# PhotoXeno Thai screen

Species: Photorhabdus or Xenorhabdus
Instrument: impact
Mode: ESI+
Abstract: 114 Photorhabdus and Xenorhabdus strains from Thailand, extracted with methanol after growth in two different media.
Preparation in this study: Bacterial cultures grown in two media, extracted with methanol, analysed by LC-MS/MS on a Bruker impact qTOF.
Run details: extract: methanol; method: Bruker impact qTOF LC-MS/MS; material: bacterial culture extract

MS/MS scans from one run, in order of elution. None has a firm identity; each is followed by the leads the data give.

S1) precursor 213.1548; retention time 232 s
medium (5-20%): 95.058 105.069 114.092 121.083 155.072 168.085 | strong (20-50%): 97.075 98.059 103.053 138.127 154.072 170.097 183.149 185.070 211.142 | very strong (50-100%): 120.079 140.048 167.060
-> Unassigned.

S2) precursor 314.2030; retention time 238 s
weak (0-5%): 99.098 120.080 154.158 [C10H20N+ (loss of C5H8N2O4)] 170.136 183.149 | medium (5-20%): 113.114 116.069 [C5H10NO2+ (loss of C10H18N2O2)] 118.085 [C5H12NO2+ (loss of C10H16N2O2)] 141.138 [C8H17N2+ (loss of C7H11NO4)] 156.121 173.128 [C8H17N2O2+ (loss of C7H11NO2)] 197.128 [C10H17N2O2+ (loss of C5H11NO2)] 202.126 | strong (20-50%): 98.095 [C6H12N+] 169.133 [C9H17N2O+ (loss of C6H11NO3)] | very strong (50-100%): 112.111 [C7H14N+] 155.117 [C8H15N2O+ (loss of C7H13NO3)] 201.123 [C9H17N2O3+ (loss of C6H11NO)]
-> Ion C15H28N3O4+, likely [M+H]+ of C15H27N3O4; structure open. Likely class: Carboxylic acids and derivatives.

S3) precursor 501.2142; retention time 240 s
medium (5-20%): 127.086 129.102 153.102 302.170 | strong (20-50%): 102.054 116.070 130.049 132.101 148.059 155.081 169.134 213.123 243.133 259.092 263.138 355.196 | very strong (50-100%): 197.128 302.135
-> Fragments with one fitting formula: 116.070 C5H10NO2+, 102.054 C4H8NO2+.

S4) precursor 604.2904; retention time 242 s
medium (5-20%): 229.118 245.114 262.128 327.173 461.239 490.237 | strong (20-50%): 116.070 [C5H10NO2+] 360.192 441.234 | very strong (50-100%): 136.075 [C8H10NO+] 169.133 [C9H17N2O+] 197.128 [C10H17N2O2+] 227.102 [C10H15N2O4+] 233.128 [C13H17N2O2+] 261.123 326.171 489.234 [C24H33N4O7+ (loss of C5H9NO2)] 604.297 [C29H42N5O9+ precursor]
-> Likely beta-casochemotide-1, CC(C)C(NC(=O)C1CCCN1C(=O)C(N)Cc1ccc(O)cc1)C(=O)NC(CCC(=O)O)C(=O)N1CCCC1C(=O)O or a close isomer (C29H41N5O9, [M+H]+). Likely class: Polypeptides.
Candidates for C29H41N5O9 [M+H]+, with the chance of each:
beta-casochemotide-1, CC(C)C(NC(=O)C1CCCN1C(=O)C(N)Cc1ccc(O)cc1)C(=O)NC(CCC(=O)O)C(=O)N1CCCC1C(=O)O (0.74)
something else (0.26)

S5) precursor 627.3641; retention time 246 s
medium (5-20%): 216.098 [C8H14N3O4+] 244.093 310.212 412.263 528.303 [C24H42N5O8+ (loss of C5H9NO)] | strong (20-50%): 169.134 [C9H17N2O+] 173.129 [C8H17N2O2+] 183.149 [C10H19N2O+] 201.123 [C9H17N2O3+] 211.144 [C11H19N2O2+] 312.192 318.165 329.182 529.299 | very strong (50-100%): 197.128 [C10H17N2O2+] 217.118 411.260 627.370 [C29H51N6O9+ precursor]
-> Tentatively CCC(C)C(NC(=O)C1CCCN1C(=O)C(N)C(C)C)C(=O)NC(C(=O)N1CCCC1C(=O)NC(C(=O)O)C(C)O)C(C)O or a related isomer (C29H50N6O9, [M+H]+). Likely class: Polypeptides.
Candidates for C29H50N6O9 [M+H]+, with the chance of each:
CCC(C)C(NC(=O)C1CCCN1C(=O)C(N)C(C)C)C(=O)NC(C(=O)N1CCCC1C(=O)NC(C(=O)O)C(C)O)C(C)O (0.25)
CC(C)CC(NC(=O)C1CCCN1C(=O)C(N)C(C)C)C(=O)NC(C(=O)N1CCCC1C(=O)NC(C(=O)O)C(C)O)C(C)O (in silico) (0.06)
something else (0.69)

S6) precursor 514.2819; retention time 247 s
weak (0-5%): 102.054 [C4H8NO2+] 127.086 [C6H11N2O+] 200.147 | medium (5-20%): 116.070 [C5H10NO2+] 155.081 [C7H11N2O2+] 169.134 [C9H17N2O+] 171.149 [C9H19N2O+] 187.071 [C7H11N2O4+] 197.128 [C10H17N2O2+] 243.134 383.193 416.222 | strong (20-50%): 199.144 [C10H19N2O2+] 214.127 284.124 [C12H18N3O5+] 415.218 [C18H31N4O7+ (loss of C5H9NO)] 514.287 [C23H40N5O8+ precursor] | very strong (50-100%): 213.123 [C10H17N2O3+]
-> Ion C23H40N5O8+, likely [M+H]+ of C23H39N5O8; structure open.

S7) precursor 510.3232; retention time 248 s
weak (0-5%): 155.081 [C7H11N2O2+] 169.134 298.212 312.192 | medium (5-20%): 116.070 [C5H10NO2+] 171.149 [C9H19N2O+] 197.128 [C10H17N2O2+] 199.144 [C10H19N2O2+] 214.126 284.124 [C12H18N3O5+] 415.218 | very strong (50-100%): 213.123 [C10H17N2O3+]
-> Likely CC(C)C(N)C(=O)NC(C(=O)NC(C(=O)N1CCCC1C(=O)N1CCCC1C(=O)O)C(C)C)C(C)C or a close isomer (C25H43N5O6, [M+H]+). Likely class: Polypeptides.
Candidates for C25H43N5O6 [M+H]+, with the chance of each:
CC(C)C(N)C(=O)NC(C(=O)NC(C(=O)N1CCCC1C(=O)N1CCCC1C(=O)O)C(C)C)C(C)C (0.77)
something else (0.23)

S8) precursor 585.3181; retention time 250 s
medium (5-20%): 115.086 [C5H11N2O+] 148.060 169.134 [C9H17N2O+] 198.124 214.154 [C10H20N3O2+] 227.121 242.150 357.213 371.192 [C16H27N4O6+] 438.271 487.259 | strong (20-50%): 101.070 [C4H9N2O+] 197.128 [C10H17N2O2+] 325.187 339.202 486.256 [C21H36N5O8+ (loss of C5H9NO)] | very strong (50-100%): 226.118 [C10H16N3O3+] 585.323 [C26H45N6O9+ precursor]
-> Tentatively CC(C)CC(NC(=O)C(CCC(N)=O)NC(=O)C1CCCN1C(=O)C(N)C(C)C)C(=O)NC(CCC(=O)O)C(=O)O or a related isomer (C26H44N6O9, [M+H]+). Likely class: Polypeptides.
Candidates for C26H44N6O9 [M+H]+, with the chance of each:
CC(C)CC(NC(=O)C(CCC(N)=O)NC(=O)C1CCCN1C(=O)C(N)C(C)C)C(=O)NC(CCC(=O)O)C(=O)O (0.22)
CCC(C)C(NC(=O)C(CCC(N)=O)NC(=O)C1CCCN1C(=O)C(N)C(C)C)C(=O)NC(CCC(=O)O)C(=O)O (in silico) (0.04)
something else (0.74)

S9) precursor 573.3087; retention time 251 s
weak (0-5%): 127.086 [C6H11N2O+] 170.081 [C8H12NO3+] 227.139 331.160 413.229 459.235 [C22H31N6O5+ (loss of C5H10N2O)] | medium (5-20%): 112.086 [C5H10N3+] 120.080 [C8H10N+] 155.081 [C7H11N2O2+] 157.108 [C6H13N4O+] 169.108 [C7H13N4O+] 197.103 217.133 [C13H17N2O+] 245.128 428.214 476.262 [C22H34N7O5+ (loss of C5H7NO)] 556.287 [C27H38N7O6+ (loss of NH3)] | very strong (50-100%): 573.313 [C27H41N8O6+ precursor]
-> Tentatively NC(N)=NCCCC(N)C(=O)NCC(=O)N1CCCC1C(=O)NC(Cc1ccccc1)C(=O)N1CCCC1C(=O)O or a related isomer (C27H40N8O6, [M+H]+). Likely class: Polypeptides.
Candidates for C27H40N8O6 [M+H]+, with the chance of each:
NC(N)=NCCCC(N)C(=O)NCC(=O)N1CCCC1C(=O)NC(Cc1ccccc1)C(=O)N1CCCC1C(=O)O (0.10)
something else (0.90)

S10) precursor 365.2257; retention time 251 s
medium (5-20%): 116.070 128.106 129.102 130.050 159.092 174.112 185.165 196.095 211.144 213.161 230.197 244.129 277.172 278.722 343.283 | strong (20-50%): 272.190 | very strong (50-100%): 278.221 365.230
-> Losses from the precursor: C6H12O6 to 185.165. Fragments with one fitting formula: 116.070 C5H10NO2+.

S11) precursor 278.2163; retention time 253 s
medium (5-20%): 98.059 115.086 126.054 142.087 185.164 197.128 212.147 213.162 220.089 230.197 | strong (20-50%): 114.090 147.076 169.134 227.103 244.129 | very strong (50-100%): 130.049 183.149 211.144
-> Fragments with one fitting formula: 115.086 C5H11N2O+.

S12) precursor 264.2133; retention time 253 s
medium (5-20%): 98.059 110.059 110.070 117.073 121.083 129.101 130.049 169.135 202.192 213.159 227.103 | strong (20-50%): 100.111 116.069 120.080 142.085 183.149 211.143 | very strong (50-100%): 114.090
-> Formula candidates: C13H30NO4+, score 0.12. Fragments with one fitting formula: 100.111 C6H14N+.

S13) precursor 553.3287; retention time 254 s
weak (0-5%): 130.049 169.134 197.128 212.147 227.103 310.212 343.197 440.250 | medium (5-20%): 147.076 [C5H11N2O3+] 183.149 [C10H19N2O+] 245.132 | strong (20-50%): 211.144 [C11H19N2O2+] 553.334 [C26H45N6O7+ precursor] | very strong (50-100%): 244.129
-> Tentatively CC(C)CC(N)C(=O)N1CCCC1C(=O)NC(C(=O)N1CCCC1C(=O)NC(CCC(N)=O)C(=O)O)C(C)C or a related isomer (C26H44N6O7, [M+H]+).
Candidates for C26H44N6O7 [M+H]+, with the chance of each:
CC(C)CC(N)C(=O)N1CCCC1C(=O)NC(C(=O)N1CCCC1C(=O)NC(CCC(N)=O)C(=O)O)C(C)C (0.54)
CCC(C)C(N)C(=O)N1CCCC1C(=O)NC(C(=O)N1CCCC1C(=O)NC(CCC(N)=O)C(=O)O)C(C)C (in silico) (0.07)
something else (0.39)

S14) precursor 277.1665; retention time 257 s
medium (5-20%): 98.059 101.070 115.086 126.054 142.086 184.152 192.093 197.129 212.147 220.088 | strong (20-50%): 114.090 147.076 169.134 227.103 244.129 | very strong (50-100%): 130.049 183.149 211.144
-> Fragments with one fitting formula: 115.086 C5H11N2O+, 101.070 C4H9N2O+.

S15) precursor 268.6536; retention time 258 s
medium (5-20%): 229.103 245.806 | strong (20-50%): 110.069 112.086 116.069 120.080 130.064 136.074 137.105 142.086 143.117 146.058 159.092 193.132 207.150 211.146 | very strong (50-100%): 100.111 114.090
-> No annotation.

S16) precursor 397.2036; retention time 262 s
medium (5-20%): 115.086 [C5H11N2O+] 120.080 [C8H10N+] 126.102 [C6H12N3+] 138.066 [C6H8N3O+] 143.117 [C7H15N2O+] 146.059 [C9H8NO+] 188.070 [C11H10NO2+] 225.170 [C11H21N4O+ (loss of C7H8O5)] 230.158 256.196 266.112 [C12H16N3O4+ (loss of C6H13NO2)] 281.113 [C13H17N2O5+ (loss of C5H12N2O)] 287.217 395.239 | strong (20-50%): 159.091 [C10H11N2+] 183.149 [C10H19N2O+] 349.234 | very strong (50-100%): 229.154 [C11H21N2O3+ (loss of C7H8N2O3)]
-> Ion C18H29N4O6+, likely [M+H]+ of C18H28N4O6; structure open. This scan alone may not settle the call.

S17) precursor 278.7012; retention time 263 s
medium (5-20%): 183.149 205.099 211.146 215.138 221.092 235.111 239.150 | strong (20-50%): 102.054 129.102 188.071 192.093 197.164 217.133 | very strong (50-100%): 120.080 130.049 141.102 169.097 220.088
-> Not annotated.

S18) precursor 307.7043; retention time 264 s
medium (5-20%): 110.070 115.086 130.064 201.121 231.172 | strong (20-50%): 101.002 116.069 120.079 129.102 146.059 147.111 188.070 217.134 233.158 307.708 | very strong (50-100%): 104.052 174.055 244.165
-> No annotation.

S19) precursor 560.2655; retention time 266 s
weak (0-5%): 170.100 298.155 372.739 393.184 489.234 | medium (5-20%): 120.080 [C8H10N+] 217.133 [C13H17N2O+] 246.116 316.165 372.238 392.182 | strong (20-50%): 141.102 [C7H13N2O+] 169.097 [C8H13N2O2+] 560.271 [C27H38N5O8+ precursor] | very strong (50-100%): 245.113
-> Likely CC(N)C(=O)N1CCCC1C(=O)NC(Cc1ccccc1)C(=O)N1CCCC1C(=O)NC(CCC(=O)O)C(=O)O or a close isomer (C27H37N5O8, [M+H]+). Likely class: Polypeptides.
Candidates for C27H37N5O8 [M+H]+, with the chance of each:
CC(N)C(=O)N1CCCC1C(=O)NC(Cc1ccccc1)C(=O)N1CCCC1C(=O)NC(CCC(=O)O)C(=O)O (0.78)
something else (0.22)

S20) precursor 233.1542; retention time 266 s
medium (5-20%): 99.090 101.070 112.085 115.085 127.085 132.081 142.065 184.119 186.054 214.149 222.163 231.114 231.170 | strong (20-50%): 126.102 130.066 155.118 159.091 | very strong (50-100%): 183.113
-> Fragments with one fitting formula: 99.090 C5H11N2+.

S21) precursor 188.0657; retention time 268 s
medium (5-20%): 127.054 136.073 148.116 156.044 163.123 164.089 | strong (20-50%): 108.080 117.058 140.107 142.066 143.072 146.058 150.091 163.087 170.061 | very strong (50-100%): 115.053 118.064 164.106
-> Tentative composition C9H11NNaO2+. This ion alone may not settle the call. Some main peaks are unassigned, so the spectrum may be mixed.

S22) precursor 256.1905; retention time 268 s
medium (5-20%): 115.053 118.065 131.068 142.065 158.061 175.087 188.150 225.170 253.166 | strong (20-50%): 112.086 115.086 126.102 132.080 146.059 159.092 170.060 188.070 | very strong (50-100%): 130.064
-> Unknown.

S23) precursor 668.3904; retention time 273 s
medium (5-20%): 98.059 [C5H8NO+] 126.054 [C6H8NO2+] 147.076 [C5H11N2O3+] 195.113 [C10H15N2O2+] 212.147 312.191 379.245 409.244 421.280 522.328 [C26H44N5O6+ (loss of C5H10N2O3)] | strong (20-50%): 183.149 [C10H19N2O+] 248.124 308.197 458.260 556.315 | very strong (50-100%): 211.144 [C11H19N2O2+] 555.313 668.396 [C31H54N7O9+ precursor]
-> Tentatively CCC(C)C(N)C(=O)N1CCCC1C(=O)N1CCCC1C(=O)NC(CC(C)C)C(=O)NC(C(=O)NC(CCC(N)=O)C(=O)O)C(C)O or a related isomer (C31H53N7O9, [M+H]+). Likely class: Polypeptides.
Candidates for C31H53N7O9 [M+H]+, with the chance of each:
CCC(C)C(N)C(=O)N1CCCC1C(=O)N1CCCC1C(=O)NC(CC(C)C)C(=O)NC(C(=O)NC(CCC(N)=O)C(=O)O)C(C)O (0.37)
CCC(C)C(N)C(=O)N1CCCC1C(=O)N1CCCC1C(=O)NC(C(=O)NC(C(=O)NC(CCC(N)=O)C(=O)O)C(C)O)C(C)CC (in silico) (0.03)
something else (0.60)

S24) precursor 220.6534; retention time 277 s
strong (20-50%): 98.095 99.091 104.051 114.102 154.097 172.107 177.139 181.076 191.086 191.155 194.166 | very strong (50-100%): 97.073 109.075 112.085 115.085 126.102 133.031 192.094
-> Unknown.

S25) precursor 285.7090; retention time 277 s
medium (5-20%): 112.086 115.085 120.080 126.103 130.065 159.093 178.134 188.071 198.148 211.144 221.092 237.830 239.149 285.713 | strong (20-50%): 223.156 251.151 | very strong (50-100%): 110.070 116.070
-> No annotation.
